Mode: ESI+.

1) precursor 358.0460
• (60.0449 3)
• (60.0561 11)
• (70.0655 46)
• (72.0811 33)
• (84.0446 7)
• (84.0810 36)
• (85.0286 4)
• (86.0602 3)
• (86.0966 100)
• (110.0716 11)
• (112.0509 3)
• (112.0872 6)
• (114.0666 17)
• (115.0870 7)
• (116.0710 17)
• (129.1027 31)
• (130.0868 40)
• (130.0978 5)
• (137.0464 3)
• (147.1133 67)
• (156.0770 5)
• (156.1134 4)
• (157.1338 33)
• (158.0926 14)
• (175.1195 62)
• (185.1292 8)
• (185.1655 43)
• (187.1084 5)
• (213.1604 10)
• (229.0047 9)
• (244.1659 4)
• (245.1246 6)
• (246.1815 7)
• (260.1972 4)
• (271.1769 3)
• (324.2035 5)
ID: Fragments with one fitting formula: 157.1338 C8H17N2O+, 147.1133 C6H15N2O2+, 130.0978 C5H12N3O+, 130.0868 C6H12NO2+, 129.1027 C6H13N2O+, 116.0710 C5H10NO2+, 115.0870 C5H11N2O+, 114.0666 C4H8N3O+, 112.0872 C5H10N3+, 110.0716 C5H8N3+, 86.0966 C5H12N+, 84.0810 C5H10N+, 84.0446 C4H6NO+, 72.0811 C4H10N+, 70.0655 C4H8N+. Often a marker: 86.0966 (leucine or isoleucine immonium), 84.0810 (lysine or pipecolate immonium), 70.0655 (proline immonium); isomers are possible. Elutes at 0.3 min.

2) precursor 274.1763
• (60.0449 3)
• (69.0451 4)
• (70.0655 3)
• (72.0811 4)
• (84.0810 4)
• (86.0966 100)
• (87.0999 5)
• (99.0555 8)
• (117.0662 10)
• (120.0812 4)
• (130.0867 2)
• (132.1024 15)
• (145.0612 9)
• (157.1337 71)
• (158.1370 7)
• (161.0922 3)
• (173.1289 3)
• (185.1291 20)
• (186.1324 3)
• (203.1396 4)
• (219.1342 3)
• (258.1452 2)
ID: Ion C12H24N3O4+, likely [M+H]+ of C12H23N3O4; structure open. Likely class: Polypeptides. Confidence 0.95. Elutes at 0.6 min.
Chance of each structure for C12H23N3O4 [M+H]+: Ile-Ala-Ala, CCC(C)C(N)C(=O)NC(C)C(=O)NC(C)C(=O)O (0.13); Leu-Ala-Ala, CC(C)CC(N)C(=O)NC(C)C(=O)NC(C)C(=O)O (0.07); Ala-Ile-Ala, CCC(C)C(NC(=O)C(C)N)C(=O)NC(C)C(=O)O (0.05); Ala-Leu-Ala, CC(C)CC(NC(=O)C(C)N)C(=O)NC(C)C(=O)O (0.03); other (0.72)
Peak formulas, by exact mass: 69.0451 = C3H5N2+; 86.0966 = C5H12N+; 99.0555 = C4H7N2O+; 117.0662 = C4H9N2O2+; 132.1024 = C6H14NO2+; 145.0612 = C5H9N2O3+; 157.1337 = C8H17N2O+; 185.1291 = C9H17N2O2+

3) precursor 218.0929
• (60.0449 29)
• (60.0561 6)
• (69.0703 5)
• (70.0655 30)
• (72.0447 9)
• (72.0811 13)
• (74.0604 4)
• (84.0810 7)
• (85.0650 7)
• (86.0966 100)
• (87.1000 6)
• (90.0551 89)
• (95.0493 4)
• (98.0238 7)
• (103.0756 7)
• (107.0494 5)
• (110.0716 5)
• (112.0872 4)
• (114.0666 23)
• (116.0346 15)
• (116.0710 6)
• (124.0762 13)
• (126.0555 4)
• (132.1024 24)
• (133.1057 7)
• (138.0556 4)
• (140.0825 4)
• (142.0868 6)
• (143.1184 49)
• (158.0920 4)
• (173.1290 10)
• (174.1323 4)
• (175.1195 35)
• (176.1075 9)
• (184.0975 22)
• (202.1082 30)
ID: Fragments with one fitting formula: 143.1184 C7H15N2O+, 142.0868 C7H12NO2+, 132.1024 C6H14NO2+, 124.0762 C7H10NO+, 116.0710 C5H10NO2+, 110.0716 C5H8N3+, 107.0494 C7H7O+, 103.0756 C5H11O2+, 98.0238 C4H4NO2+, 90.0551 C3H8NO2+, 86.0966 C5H12N+, 85.0650 C5H9O+, 84.0810 C5H10N+, 72.0811 C4H10N+, 72.0447 C3H6NO+, 70.0655 C4H8N+, 60.0449 C2H6NO+. Often a marker: 86.0966 (leucine or isoleucine immonium), 70.0655 (proline immonium); isomers are possible. Elutes at 0.7 min.

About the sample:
Organism or sample type: Mus musculus
MS platform: Q-Exactive
Preparation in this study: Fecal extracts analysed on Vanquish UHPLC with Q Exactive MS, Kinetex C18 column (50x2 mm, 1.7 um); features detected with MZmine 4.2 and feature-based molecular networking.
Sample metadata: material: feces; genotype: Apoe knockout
Title: ApoEKO IHC mousegut
Accession: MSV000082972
